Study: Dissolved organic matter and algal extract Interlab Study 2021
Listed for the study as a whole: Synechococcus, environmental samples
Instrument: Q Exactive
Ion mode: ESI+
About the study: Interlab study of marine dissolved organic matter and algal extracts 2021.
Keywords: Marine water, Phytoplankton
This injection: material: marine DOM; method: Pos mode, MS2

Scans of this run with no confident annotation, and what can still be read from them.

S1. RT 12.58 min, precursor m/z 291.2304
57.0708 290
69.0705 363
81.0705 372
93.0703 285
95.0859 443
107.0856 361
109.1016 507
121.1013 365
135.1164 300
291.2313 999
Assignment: Likely formula C17H32O2 ([M+Na]+, ion C17H32NaO2+). This ion alone may not settle the call.
Peak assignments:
291.2313 = precursor
109.1016 = C8H13+ (loss of C9H19NaO2)
107.0856 = C8H11+ (loss of C9H21NaO2)
95.0859 = C7H11+ (loss of C10H21NaO2)
93.0703 = C7H9+ (loss of C10H23NaO2)
81.0705 = C6H9+
69.0705 = C5H9+
57.0708 = C4H9+

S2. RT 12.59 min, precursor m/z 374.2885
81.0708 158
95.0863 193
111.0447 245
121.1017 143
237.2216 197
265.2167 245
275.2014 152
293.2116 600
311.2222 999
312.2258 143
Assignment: By mass alone: 95.0863 C7H11+, 81.0708 C6H9+.

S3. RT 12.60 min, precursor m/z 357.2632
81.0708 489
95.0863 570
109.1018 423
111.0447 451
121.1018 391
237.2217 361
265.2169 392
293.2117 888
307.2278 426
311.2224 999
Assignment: Likely formula C20H36O5 ([M+H]+, ion C20H37O5+).
Peak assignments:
307.2278 = C19H31O3+ (loss of CH6O2)
111.0447 = C6H7O2+
109.1018 = C8H13+
95.0863 = C7H11+
81.0708 = C6H9+

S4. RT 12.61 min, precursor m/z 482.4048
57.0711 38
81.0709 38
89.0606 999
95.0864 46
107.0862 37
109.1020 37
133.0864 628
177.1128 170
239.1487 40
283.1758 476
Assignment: Likely formula C25H52O7 ([M+NH4]+, ion C25H56NO7+).
Peak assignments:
95.0864 = C7H11+
Possible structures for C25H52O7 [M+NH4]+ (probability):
CCCCCCCCCCCCCOCCOCCOCCOCCOCCOCCO: 0.13
CCCCCCCCCCCC(C)OCCOCCOCCOCCOCCOCCO (in silico): 0.07
other: 0.80

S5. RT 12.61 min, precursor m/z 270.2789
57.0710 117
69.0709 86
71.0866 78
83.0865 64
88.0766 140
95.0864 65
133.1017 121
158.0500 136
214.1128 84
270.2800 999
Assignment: Best ion formula, uncertain: C17H36NO+. A better scan would help confirm this.
Peak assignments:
270.2800 = precursor
95.0864 = C7H11+ (loss of C10H25NO)
88.0766 = C4H10NO+ (loss of C13H26)
83.0865 = C6H11+ (loss of C11H25NO)
71.0866 = C5H11+ (loss of C12H25NO)
69.0709 = C5H9+
57.0710 = C4H9+

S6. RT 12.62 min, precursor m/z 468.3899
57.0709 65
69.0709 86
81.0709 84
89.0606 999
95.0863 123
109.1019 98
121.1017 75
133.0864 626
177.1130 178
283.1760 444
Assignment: Likely formula C24H50O7 ([M+NH4]+, ion C24H54NO7+). Class: Organooxygen compounds.
Peak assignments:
283.1760 = C12H27O7+ (loss of C12H27N)
109.1019 = C8H13+
95.0863 = C7H11+
81.0709 = C6H9+
69.0709 = C5H9+
57.0709 = C4H9+
Possible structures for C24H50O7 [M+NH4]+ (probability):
Hexaethylene glycol monododecyl ether, CCCCCCCCCCCCOCCOCCOCCOCCOCCOCCO: 0.38
CCCCCCCCCCC(C)OCCOCCOCCOCCOCCOCCO (in silico): 0.05
other: 0.57

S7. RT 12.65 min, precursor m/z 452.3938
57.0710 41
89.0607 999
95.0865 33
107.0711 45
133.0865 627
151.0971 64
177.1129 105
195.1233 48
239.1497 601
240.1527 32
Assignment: Likely CCCCCCCCCCCCCCOCCOCCOCCOCCOCCO or a close isomer (C24H50O6, [M+NH4]+). Class: Organooxygen compounds.
Peak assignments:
239.1497 = C10H23O6+
195.1233 = C8H19O5+
151.0971 = C6H15O4+
107.0711 = C4H11O3+
57.0710 = C4H9+
Possible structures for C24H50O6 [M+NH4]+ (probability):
CCCCCCCCCCCCCCOCCOCCOCCOCCOCCO: 0.74
other: 0.26

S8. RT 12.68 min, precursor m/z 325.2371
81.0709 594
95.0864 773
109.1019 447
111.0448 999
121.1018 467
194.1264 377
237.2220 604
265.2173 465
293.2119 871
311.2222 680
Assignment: Likely formula C19H32O4 ([M+H]+, ion C19H33O4+).
Peak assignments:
293.2119 = C18H29O3+ (loss of CH4O)
265.2173 = C17H29O2+ (loss of C2H4O2)
237.2220 = C16H29O+ (loss of C3H4O3)
111.0448 = C6H7O2+
109.1019 = C8H13+
95.0864 = C7H11+
81.0709 = C6H9+
